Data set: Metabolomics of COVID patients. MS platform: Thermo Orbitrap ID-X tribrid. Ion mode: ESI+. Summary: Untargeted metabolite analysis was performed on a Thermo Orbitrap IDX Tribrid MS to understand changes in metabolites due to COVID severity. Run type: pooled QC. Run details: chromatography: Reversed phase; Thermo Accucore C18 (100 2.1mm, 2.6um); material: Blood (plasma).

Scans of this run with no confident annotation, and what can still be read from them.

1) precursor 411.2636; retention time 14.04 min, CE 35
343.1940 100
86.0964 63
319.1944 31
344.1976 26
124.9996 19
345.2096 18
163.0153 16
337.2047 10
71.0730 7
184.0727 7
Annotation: By mass alone: 86.0964 C5H12N+. The spectrum may be mixed.

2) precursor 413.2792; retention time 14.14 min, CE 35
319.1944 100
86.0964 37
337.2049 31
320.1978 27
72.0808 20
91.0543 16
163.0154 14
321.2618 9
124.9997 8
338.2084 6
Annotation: By mass alone: 91.0543 C7H7+, 86.0964 C5H12N+, 72.0808 C4H10N+. Often a marker: 91.0543 (benzyl or tropylium); isomers are possible. The spectrum may be mixed.

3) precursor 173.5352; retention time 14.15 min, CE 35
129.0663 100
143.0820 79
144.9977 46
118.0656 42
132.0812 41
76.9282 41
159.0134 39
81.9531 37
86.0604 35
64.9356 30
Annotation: Unassigned. The spectrum may be mixed.

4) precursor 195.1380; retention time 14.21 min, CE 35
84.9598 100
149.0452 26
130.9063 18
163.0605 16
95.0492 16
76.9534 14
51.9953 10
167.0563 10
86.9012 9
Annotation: Tentative composition C12H19O2+. Much of the strong signal is not assigned to this ion. The spectrum may be mixed.

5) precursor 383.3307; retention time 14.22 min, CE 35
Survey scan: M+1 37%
383.3311 100 precursor
81.0699 37 C6H9+
95.0857 21 C7H11+
123.0804 19 C8H11O+
109.1012 14 C8H13+
69.0701 12 C5H9+
268.2315 9
265.3211 9
98.0058 9
81.0508 9
Annotation: Tentative composition C27H43O+. (p = 0.66).
Ranked candidates for C27H42O [M+H]+: 0.38 3,5-cholestadien-7-one, CC(C)CCCC(C)C1CCC2C3C(=O)C=C4C=CCCC4(C)C3CCC12C; 0.06 CC(C)CCCC(C)C1CCC2C3C(C=O)=C4C=CCCC4(C)C3CCC12C; 0.04 COC1CC2C3CCC(C(C)C=CC4CC4)C3(C)CCC2C2(C)CCC3CC312; 0.52 something else

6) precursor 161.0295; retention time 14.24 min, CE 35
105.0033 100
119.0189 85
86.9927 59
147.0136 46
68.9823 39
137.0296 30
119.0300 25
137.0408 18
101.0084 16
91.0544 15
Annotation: Precursor loses C2H2O to 119.0189, C2H4O2 to 101.0084.

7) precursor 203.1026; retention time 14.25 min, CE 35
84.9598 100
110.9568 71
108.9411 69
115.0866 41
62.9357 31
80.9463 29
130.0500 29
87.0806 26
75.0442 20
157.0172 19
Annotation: By mass alone: 130.0500 C5H8NO3+, 115.0866 C5H11N2O+, 87.0806 C5H11O+, 75.0442 C3H7O2+. The spectrum may be mixed.

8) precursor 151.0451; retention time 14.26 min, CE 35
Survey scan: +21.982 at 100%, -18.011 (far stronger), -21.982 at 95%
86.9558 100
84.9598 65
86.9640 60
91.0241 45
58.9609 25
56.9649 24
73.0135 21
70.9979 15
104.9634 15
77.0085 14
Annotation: Precursor loses C2H4O2 to 91.0241.
